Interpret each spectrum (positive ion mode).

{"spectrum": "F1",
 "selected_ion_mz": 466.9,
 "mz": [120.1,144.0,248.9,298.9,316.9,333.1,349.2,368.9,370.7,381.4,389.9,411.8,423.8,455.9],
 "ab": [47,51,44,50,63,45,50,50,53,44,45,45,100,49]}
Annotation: Reads as inorganic or metal-containing ion. Confidence 0.65. It comes off at 4.6 min.

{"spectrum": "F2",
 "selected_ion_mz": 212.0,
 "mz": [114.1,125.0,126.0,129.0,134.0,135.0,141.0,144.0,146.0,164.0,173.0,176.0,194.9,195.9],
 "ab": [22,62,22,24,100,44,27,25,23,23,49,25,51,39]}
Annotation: Reads as inorganic or metal-containing ion. Confidence 0.65. It comes off at 4.7 min.

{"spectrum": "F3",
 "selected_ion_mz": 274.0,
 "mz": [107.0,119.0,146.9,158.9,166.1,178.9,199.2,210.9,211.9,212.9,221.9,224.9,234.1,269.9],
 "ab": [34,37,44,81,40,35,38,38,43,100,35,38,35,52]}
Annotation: Reads as inorganic or metal-containing ion. Confidence 0.65. It comes off at 4.7 min.

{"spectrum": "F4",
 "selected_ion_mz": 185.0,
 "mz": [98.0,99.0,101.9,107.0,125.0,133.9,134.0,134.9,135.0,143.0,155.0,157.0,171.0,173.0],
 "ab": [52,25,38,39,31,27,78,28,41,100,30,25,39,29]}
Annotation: Reads as inorganic or metal-containing ion. Confidence 0.65. It comes off at 4.8 min.

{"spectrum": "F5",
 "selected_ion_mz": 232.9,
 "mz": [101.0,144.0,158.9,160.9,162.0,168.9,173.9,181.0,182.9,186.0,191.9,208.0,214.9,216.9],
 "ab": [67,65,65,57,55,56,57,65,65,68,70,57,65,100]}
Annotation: Reads as inorganic or metal-containing ion. Confidence 0.65. It comes off at 4.8 min.

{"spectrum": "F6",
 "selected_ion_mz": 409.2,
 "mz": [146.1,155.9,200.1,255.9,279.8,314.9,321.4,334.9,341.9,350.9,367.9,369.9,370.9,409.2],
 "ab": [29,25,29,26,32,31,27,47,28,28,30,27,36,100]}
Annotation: Tentative composition C22H26NaO6+. Another ion of the same compound would help confirm this. It comes off at 5.1 min.

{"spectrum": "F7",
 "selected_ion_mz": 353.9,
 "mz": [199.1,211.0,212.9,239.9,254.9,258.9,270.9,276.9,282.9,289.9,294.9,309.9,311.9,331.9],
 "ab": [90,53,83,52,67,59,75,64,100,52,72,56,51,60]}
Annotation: Reads as inorganic or metal-containing ion. Confidence 0.65. It comes off at 5.4 min.

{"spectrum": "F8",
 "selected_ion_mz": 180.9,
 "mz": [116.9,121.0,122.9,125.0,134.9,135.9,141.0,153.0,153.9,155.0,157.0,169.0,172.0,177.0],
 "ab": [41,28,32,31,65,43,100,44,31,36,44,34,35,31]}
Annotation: Reads as inorganic or metal-containing ion. Confidence 0.65. It comes off at 5.4 min.

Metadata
Organism or sample type: Homo sapiens
Acquired on: maXis
Study design: Longitudinal sputum samples from cystic fibrosis patients were profiled by untargeted LC-MS/MS to see how the sputum metabolome changes through pulmonary exacerbation, treatment and stable periods. The design also examines patient-to-patient variation, including one patient followed over several exacerbations.
Material: sputum
Clinical group: cystic fibrosis
Extract: ethyl acetate then methanol
Method: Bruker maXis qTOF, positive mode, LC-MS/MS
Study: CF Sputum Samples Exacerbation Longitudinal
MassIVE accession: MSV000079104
